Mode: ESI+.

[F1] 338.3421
mass=338.341;height=100.0 = C22H44NO+ (precursor)
mass=135.117;height=91.2 = C10H15+
mass=114.093;height=89.2
mass=121.101;height=84.1 = C9H13+
mass=97.102;height=79.1 = C7H13+
mass=149.132;height=78.9 = C11H17+
mass=128.108;height=69.0
mass=100.076;height=66.0 = C5H10NO+
mass=111.082;height=56.0
mass=83.087;height=55.2
mass=125.096;height=54.3 = C8H13O+
mass=95.088;height=54.3
mass=321.317;height=52.6 = C22H41O+ (NH3 lost)
mass=97.066;height=50.1
mass=109.102;height=47.5 = C8H13+
mass=107.087;height=47.0
mass=139.112;height=44.7 = C9H15O+
mass=303.303;height=43.1 = C22H39+ (H2O + NH3 lost)
mass=142.123;height=37.9 = C8H16NO+
mass=111.117;height=37.4 = C8H15+
mass=163.149;height=36.5
mass=81.072;height=29.8
mass=296.330;height=28.6 = C20H42N+ (C2H2O lost)
mass=93.071;height=27.7
mass=69.072;height=25.5
mass=156.139;height=24.8 = C9H18NO+
mass=123.118;height=24.0 = C9H15+
mass=85.102;height=22.4 = C6H13+
mass=177.164;height=22.1 = C13H21+
mass=184.171;height=19.6
mass=153.126;height=19.3
mass=167.143;height=19.0 = C11H19O+
mass=86.062;height=17.2
mass=170.153;height=17.2
mass=191.180;height=16.1
mass=79.056;height=16.1
A weak lead: FA 22:1 amide, C22H43NO, [M+H]+. Elutes at 582 s.

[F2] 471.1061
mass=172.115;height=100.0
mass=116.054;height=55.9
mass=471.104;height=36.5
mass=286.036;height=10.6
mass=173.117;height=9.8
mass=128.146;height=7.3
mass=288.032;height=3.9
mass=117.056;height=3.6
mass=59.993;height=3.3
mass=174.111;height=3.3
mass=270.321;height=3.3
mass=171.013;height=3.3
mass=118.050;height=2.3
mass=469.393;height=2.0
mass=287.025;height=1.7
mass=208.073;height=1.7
Probably not a sample metabolite as such: aluminium adduct ion, AlC17H25O12Na+. Elutes at 626 s.

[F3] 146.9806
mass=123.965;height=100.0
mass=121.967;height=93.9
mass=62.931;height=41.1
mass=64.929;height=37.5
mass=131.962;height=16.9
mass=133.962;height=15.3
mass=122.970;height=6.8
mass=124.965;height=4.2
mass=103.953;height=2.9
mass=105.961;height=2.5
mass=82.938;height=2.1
Reads as inorganic or metal-containing ion. Elutes at 648 s.

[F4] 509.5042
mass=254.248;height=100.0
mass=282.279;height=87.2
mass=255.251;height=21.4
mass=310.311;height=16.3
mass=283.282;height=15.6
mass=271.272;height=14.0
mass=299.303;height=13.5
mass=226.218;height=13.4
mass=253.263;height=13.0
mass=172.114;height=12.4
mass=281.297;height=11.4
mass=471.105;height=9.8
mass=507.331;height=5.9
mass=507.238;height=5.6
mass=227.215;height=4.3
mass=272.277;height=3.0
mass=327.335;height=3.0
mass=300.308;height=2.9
Candidate ion formulas, none certain: C32H65N2O2+, score 0.46. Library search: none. Elutes at 671 s.

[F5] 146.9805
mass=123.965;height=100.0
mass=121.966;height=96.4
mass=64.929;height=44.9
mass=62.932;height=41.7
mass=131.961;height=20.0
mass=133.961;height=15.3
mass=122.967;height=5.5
Reads as inorganic or metal-containing ion. Elutes at 586 s.

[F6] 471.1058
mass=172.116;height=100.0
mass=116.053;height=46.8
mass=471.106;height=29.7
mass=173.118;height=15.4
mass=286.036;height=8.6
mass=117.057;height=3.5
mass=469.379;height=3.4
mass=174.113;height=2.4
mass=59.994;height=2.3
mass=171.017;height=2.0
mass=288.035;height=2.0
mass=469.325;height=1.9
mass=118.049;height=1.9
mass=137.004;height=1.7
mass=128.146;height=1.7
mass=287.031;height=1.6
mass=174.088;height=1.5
Probably not a sample metabolite as such: aluminium adduct ion, AlC17H25O12Na+. Elutes at 658 s.

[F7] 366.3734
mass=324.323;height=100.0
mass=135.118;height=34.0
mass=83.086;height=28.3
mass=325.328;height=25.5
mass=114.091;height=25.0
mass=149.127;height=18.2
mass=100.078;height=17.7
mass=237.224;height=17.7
The ion is C24H48NO+. This scan alone may not settle the call. Elutes at 620 s.

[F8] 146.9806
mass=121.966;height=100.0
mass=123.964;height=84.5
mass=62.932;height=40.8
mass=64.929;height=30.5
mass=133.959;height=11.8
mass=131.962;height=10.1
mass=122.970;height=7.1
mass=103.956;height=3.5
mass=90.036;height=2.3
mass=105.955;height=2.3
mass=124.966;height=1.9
Reads as inorganic or metal-containing ion. Elutes at 618 s.

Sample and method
Mass spectrometer: maXis
Study design: Untargeted LC-MS/MS metabolomics of non-fermented liquid foods and beverages such as sauces, juices, milks and sodas, from the Global FoodOmics project. Samples are ethanol extracts of diverse food items, with blanks and a standard mix as controls.
This injection: method: C18 RP-UHPLC, positive mode, maXis Impact; run type: blank
Title: GFOP - Food - Plate8 normalLQ
